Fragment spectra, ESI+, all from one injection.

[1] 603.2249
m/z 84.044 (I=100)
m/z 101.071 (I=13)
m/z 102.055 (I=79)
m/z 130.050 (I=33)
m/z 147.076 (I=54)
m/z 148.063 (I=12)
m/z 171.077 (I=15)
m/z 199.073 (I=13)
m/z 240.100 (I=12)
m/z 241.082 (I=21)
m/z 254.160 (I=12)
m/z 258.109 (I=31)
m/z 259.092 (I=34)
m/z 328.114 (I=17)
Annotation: C23H35N6O13+; most likely C23H34N6O13 as [M+H]+. No structure assigned. RT 4.4 min.
Peak assignments: 84.044 C4H6NO+; 101.071 C4H9N2O+; 102.055 C4H8NO2+; 130.050 C5H8NO3+; 147.076 C5H11N2O3+; 148.063 C6H6N5+; 171.077 C7H11N2O3+; 199.073 C9H7N6+; 240.100 C12H16O5+•; 241.082 C10H13N2O5+; 254.160 C10H24NO6+; 258.109 C10H16N3O5+; 259.092 C10H15N2O6+; 328.114 C13H18N3O7+

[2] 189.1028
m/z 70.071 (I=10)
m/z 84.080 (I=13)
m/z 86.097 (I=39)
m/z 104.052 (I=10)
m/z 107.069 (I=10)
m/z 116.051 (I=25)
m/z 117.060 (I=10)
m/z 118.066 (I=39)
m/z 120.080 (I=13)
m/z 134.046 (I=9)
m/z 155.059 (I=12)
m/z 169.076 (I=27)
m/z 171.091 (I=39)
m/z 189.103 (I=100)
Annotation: Best ion formula, uncertain: C11H13N2O+. RT 4.4 min.

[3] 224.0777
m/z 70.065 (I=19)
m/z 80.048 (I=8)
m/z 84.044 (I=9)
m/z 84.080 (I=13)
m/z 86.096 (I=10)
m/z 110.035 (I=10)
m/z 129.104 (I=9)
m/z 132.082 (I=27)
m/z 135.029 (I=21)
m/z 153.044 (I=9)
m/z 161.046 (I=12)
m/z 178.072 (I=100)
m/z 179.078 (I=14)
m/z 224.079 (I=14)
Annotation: C8H10N5O3+; most likely C8H9N5O3 as [M+H]+. No structure assigned. RT 4.4 min.
Ranked candidates for C8H9N5O3 [M+H]+: 2-[(6-oxo-1,7-dihydropurin-2-yl)amino]propanoic acid, CC(Nc1nc2nc[nH]c2c(=O)[nH]1)C(=O)O (0.38); CC(O)C(=O)Nc1nc2nc[nH]c2c(=O)[nH]1 (in silico) (0.03); not listed (0.59)
Peak assignments: 70.065 C4H8N+; 84.044 C4H6NO+; 84.080 C5H10N+; 110.035 C4H4N3O+; 161.046 C7H5N4O+ (CH5NO2 lost); 178.072 C7H8N5O+ (CH2O2 lost); 224.079 C8H10N5O3+ (precursor)

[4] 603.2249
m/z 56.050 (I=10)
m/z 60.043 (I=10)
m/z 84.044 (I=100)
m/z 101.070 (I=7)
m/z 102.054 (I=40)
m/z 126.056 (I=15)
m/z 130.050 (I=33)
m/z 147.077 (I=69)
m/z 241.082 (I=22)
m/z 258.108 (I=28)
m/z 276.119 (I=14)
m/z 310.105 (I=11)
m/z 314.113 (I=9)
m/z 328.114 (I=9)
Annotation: C23H35N6O13+; most likely C23H34N6O13 as [M+H]+. No structure assigned. RT 4.4 min.
Peak assignments: 56.050 C3H6N+; 84.044 C4H6NO+; 102.054 C4H8NO2+; 130.050 C5H8NO3+; 147.077 C5H11N2O3+; 241.082 C10H13N2O5+; 258.108 C10H16N3O5+; 276.119 C10H18N3O6+; 310.105 C13H16N3O6+; 314.113 C16H16N3O4+; 328.114 C13H18N3O7+

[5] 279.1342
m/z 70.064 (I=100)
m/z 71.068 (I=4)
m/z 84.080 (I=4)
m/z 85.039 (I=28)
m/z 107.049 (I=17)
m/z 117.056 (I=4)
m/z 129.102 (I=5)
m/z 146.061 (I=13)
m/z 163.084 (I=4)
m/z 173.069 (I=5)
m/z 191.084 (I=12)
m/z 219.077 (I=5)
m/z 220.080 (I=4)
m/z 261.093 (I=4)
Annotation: [M+H]+ of C14H18N2O4; a weak lead is prolyltyrosine, O=C(O)C(Cc1ccc(O)cc1)NC(=O)C1CCCN1 or something close to it. Likely class: Carboxylic acids and derivatives. RT 4.4 min.
Ranked candidates for C14H18N2O4 [M+H]+: prolyltyrosine, O=C(O)C(Cc1ccc(O)cc1)NC(=O)C1CCCN1 (0.61); not listed (0.39)
Peak assignments: 70.064 C4H8N+; 85.039 C3H5N2O+; 107.049 C7H7O+; 129.102 C6H13N2O+; 146.061 C9H8NO+; 219.077 C11H11N2O3+ (C3H8O lost)

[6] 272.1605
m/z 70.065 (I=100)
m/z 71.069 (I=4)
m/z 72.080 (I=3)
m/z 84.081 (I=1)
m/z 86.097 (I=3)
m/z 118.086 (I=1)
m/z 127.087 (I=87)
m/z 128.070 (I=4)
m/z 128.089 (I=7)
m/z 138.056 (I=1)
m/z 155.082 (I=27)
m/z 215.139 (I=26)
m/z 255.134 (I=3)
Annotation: [M+H]+ of C12H21N3O4; a weak lead is Gly-Pro-Val, CC(C)C(NC(=O)C1CCCN1C(=O)CN)C(=O)O or something close to it. RT 4.3 min.
Ranked candidates for C12H21N3O4 [M+H]+: Gly-Pro-Val, CC(C)C(NC(=O)C1CCCN1C(=O)CN)C(=O)O (0.68); not listed (0.32)
Peak assignments: 70.065 C4H8N+; 127.087 C6H11N2O+; 155.082 C7H11N2O2+; 215.139 C10H19N2O3+ (C2H3NO lost)

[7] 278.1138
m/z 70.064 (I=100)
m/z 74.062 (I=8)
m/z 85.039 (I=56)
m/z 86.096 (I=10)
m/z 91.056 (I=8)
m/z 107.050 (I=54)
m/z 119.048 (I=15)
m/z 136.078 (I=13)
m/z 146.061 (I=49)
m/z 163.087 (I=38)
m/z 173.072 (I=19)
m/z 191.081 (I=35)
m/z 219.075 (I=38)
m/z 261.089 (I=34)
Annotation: C13H16N3O4+; most likely C13H15N3O4 as [M+H]+. No structure assigned. RT 4.4 min.
Ranked candidates: NC(=O)CC1NC(=O)C(Cc2ccc(O)cc2)NC1=O as [M+H]+ (in silico) (0.15); CC(=O)N1CC(=O)NC(=Cc2ccc(O)cc2)C1=O as [M+NH4]+ (0.06); not listed (0.79)
Peak assignments: 70.064 C4H8N+; 85.039 C3H5N2O+; 86.096 C5H12N+; 119.048 C8H7O+; 146.061 C9H8NO+; 163.087 C9H11N2O+; 173.072 C10H9N2O+; 191.081 C10H11N2O2+ (C3H5NO2 lost)

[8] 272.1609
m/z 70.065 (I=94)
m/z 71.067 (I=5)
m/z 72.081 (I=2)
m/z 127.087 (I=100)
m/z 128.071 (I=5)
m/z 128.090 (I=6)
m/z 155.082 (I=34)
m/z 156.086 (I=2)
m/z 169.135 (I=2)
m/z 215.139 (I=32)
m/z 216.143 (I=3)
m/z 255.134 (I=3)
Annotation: [M+H]+ of C12H21N3O4; a weak lead is Gly-Pro-Val, CC(C)C(NC(=O)C1CCCN1C(=O)CN)C(=O)O or something close to it. Likely class: Polypeptides. RT 4.4 min.
Ranked candidates for C12H21N3O4 [M+H]+: Gly-Pro-Val, CC(C)C(NC(=O)C1CCCN1C(=O)CN)C(=O)O (0.68); not listed (0.32)
Peak assignments: 70.065 C4H8N+; 127.087 C6H11N2O+; 128.071 C6H10NO2+; 155.082 C7H11N2O2+; 215.139 C10H19N2O3+ (C2H3NO lost)

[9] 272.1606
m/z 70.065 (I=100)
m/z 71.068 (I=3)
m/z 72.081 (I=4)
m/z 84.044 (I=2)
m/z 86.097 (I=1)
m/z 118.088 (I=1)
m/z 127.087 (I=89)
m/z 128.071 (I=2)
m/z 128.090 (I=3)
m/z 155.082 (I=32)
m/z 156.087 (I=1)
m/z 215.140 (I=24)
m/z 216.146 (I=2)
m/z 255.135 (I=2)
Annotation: [M+H]+ of C12H21N3O4; a weak lead is Gly-Pro-Val, CC(C)C(NC(=O)C1CCCN1C(=O)CN)C(=O)O or something close to it. RT 4.3 min.
Ranked candidates for C12H21N3O4 [M+H]+: Gly-Pro-Val, CC(C)C(NC(=O)C1CCCN1C(=O)CN)C(=O)O (0.68); not listed (0.32)
Peak assignments: 70.065 C4H8N+; 127.087 C6H11N2O+; 155.082 C7H11N2O2+; 215.140 C10H19N2O3+ (C2H3NO lost)

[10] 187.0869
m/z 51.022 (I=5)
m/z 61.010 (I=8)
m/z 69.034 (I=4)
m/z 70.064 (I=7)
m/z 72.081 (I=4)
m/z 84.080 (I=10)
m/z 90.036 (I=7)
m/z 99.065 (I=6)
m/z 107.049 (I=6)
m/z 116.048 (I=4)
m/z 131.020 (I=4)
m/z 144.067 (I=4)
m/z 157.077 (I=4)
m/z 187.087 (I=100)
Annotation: Best ion formula, uncertain: C11H11N2O+. RT 4.3 min.

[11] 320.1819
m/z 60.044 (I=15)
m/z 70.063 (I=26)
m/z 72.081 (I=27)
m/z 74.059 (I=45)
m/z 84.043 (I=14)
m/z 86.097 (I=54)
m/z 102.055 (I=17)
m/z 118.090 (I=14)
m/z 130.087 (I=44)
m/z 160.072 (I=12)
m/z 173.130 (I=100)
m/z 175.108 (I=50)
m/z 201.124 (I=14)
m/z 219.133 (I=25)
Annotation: Best ion formula, uncertain: C13H26N3O6+. RT 4.4 min.
Ranked candidates for C13H25N3O6 [M+H]+: Thr-Thr-Val, CC(C)C(NC(=O)C(NC(=O)C(N)C(C)O)C(C)O)C(=O)O (0.08); Thr-Ser-Leu, CC(C)CC(NC(=O)C(CO)NC(=O)C(N)C(C)O)C(=O)O (0.06); Ser-Ile-Thr, CCC(C)C(NC(=O)C(N)CO)C(=O)NC(C(=O)O)C(C)O (0.05); Ser-Leu-Thr, CC(C)CC(NC(=O)C(N)CO)C(=O)NC(C(=O)O)C(C)O (0.04); not listed (0.77)
Peak assignments: 60.044 C2H6NO+; 72.081 C4H10N+; 86.097 C5H12N+; 102.055 C4H8NO2+; 130.087 C6H12NO2+; 160.072 C5H10N3O3+; 175.108 C7H15N2O3+; 201.124 C9H17N2O3+

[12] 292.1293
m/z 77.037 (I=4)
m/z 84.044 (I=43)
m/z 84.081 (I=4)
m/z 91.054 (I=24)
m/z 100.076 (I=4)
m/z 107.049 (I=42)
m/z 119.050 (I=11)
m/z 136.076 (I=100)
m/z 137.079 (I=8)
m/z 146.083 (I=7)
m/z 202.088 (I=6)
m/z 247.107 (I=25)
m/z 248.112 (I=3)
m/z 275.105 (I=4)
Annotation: C14H18N3O4+; most likely C14H17N3O4 as [M+H]+. No structure assigned. RT 4.3 min.
Peak assignments: 84.044 C4H6NO+; 84.081 C5H10N+; 91.054 C7H7+; 107.049 C7H7O+; 119.050 C8H7O+; 136.076 C8H10NO+; 202.088 C12H12NO2+ (C2H6N2O2 lost)

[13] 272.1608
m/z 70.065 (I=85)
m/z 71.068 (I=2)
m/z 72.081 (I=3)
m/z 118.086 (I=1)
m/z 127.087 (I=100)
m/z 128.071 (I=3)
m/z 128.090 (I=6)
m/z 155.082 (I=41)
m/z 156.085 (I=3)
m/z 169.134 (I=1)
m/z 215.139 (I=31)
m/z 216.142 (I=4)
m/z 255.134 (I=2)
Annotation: [M+H]+ of C12H21N3O4; a weak lead is Gly-Pro-Val, CC(C)C(NC(=O)C1CCCN1C(=O)CN)C(=O)O or something close to it. RT 4.4 min.
Ranked candidates for C12H21N3O4 [M+H]+: Gly-Pro-Val, CC(C)C(NC(=O)C1CCCN1C(=O)CN)C(=O)O (0.68); not listed (0.32)
Peak assignments: 70.065 C4H8N+; 127.087 C6H11N2O+; 155.082 C7H11N2O2+; 215.139 C10H19N2O3+ (C2H3NO lost)

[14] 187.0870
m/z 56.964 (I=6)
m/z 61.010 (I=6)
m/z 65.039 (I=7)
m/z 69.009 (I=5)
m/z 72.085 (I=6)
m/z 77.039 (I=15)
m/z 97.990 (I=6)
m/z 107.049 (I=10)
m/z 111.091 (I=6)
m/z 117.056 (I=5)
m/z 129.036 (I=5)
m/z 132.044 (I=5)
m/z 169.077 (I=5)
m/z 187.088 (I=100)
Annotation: C11H11N2O+; most likely C11H10N2O as [M+H]+. No structure assigned. RT 4.3 min.

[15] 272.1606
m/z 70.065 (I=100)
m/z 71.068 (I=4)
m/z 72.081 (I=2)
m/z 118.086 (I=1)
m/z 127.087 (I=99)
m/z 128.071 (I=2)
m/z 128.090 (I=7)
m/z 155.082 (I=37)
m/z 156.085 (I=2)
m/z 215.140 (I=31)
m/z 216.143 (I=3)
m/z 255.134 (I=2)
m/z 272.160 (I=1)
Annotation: [M+H]+ of C12H21N3O4; a weak lead is Gly-Pro-Val, CC(C)C(NC(=O)C1CCCN1C(=O)CN)C(=O)O or something close to it. RT 4.4 min.
Ranked candidates for C12H21N3O4 [M+H]+: Gly-Pro-Val, CC(C)C(NC(=O)C1CCCN1C(=O)CN)C(=O)O (0.68); not listed (0.32)
Peak assignments: 70.065 C4H8N+; 127.087 C6H11N2O+; 155.082 C7H11N2O2+; 215.140 C10H19N2O3+ (C2H3NO lost); 272.160 C12H22N3O4+ (precursor)

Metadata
Source: Pseudomonas aeruginosa
Acquired on: timsTOF Pro
Material: bacterial cell pellet
Time: grown to OD600 about 2
Method: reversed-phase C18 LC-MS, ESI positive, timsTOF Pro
Extract: methanol
Strain: isolate ESP027
Medium: LB medium
Title: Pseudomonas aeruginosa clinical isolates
Tags: Pseudomonas aeruginosa
Repository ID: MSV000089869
